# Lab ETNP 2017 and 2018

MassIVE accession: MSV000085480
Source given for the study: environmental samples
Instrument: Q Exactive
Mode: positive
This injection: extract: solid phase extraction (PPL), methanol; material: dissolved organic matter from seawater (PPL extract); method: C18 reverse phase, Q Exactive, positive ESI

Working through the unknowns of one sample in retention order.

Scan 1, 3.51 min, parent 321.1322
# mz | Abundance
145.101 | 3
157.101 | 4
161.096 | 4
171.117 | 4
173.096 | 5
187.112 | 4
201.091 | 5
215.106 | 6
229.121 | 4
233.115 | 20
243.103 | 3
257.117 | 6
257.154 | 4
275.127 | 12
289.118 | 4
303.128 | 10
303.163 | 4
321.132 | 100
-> Ion C17H21O6+, likely [M+H]+ of C17H20O6; structure open. Confidence 0.86.
Fragment ions: m/z 145.101 C11H13+; m/z 157.101 C12H13+; m/z 161.096 C11H13O+; m/z 171.117 C13H15+; m/z 173.096 C12H13O+; m/z 187.112 C13H15O+; m/z 201.091 C13H13O2+; m/z 229.121 C15H17O2+ loss of C2H4O4; m/z 257.117 C16H17O3+ loss of CH2O2 + H2O; m/z 275.127 C16H19O4+ loss of CH2O2; m/z 321.132 precursor

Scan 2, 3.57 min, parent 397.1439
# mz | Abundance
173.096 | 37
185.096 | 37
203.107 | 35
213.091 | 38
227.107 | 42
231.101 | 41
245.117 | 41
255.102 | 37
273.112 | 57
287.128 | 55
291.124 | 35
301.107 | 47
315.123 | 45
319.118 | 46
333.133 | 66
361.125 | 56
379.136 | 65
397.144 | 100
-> Reads as calcium adduct ion (CaC17H29N2O4S+). Confidence 0.71.

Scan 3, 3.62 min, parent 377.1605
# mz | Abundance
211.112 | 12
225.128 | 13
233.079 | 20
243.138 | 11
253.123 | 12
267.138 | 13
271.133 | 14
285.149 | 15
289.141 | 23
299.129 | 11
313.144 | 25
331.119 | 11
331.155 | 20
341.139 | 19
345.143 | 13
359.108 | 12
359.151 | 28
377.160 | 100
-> Ion C20H25O7+, likely [M+H]+ of C20H24O7; structure open. Confidence 0.73.
Candidates for C20H24O7 [M+H]+, with the chance of each: 6% Ailanthone, C=C1C(O)C2(O)OCC34C(CC5C(C)=CC(=O)C(O)C5(C)C23)OC(=O)CC14; 5% CC1C(=O)OC2CC34C5CC(C(C)(C)C)C36CC(=O)OC6OC4(C(=O)O5)C21; 5% Shinjudilactone, CC1=CC(=O)C(O)C2(C)C1CC1OC(=O)CC3C(C)C4(O)C(=O)OCC13C42; 84% something else
Fragment ions: m/z 211.112 C15H15O+; m/z 225.128 C16H17O+; m/z 243.138 C16H19O2+; m/z 253.123 C17H17O2+; m/z 267.138 C18H19O2+; m/z 271.133 C17H19O3+; m/z 285.149 C18H21O3+ loss of C2H4O4; m/z 299.129 C18H19O4+ loss of C2H6O3; m/z 313.144 C19H21O4+ loss of CH2O2 + H2O; m/z 331.119 C18H19O6+ loss of C2H6O; m/z 331.155 C19H23O5+ loss of CH2O2; m/z 341.139 C20H21O5+ loss of 2 H2O; m/z 377.160 precursor
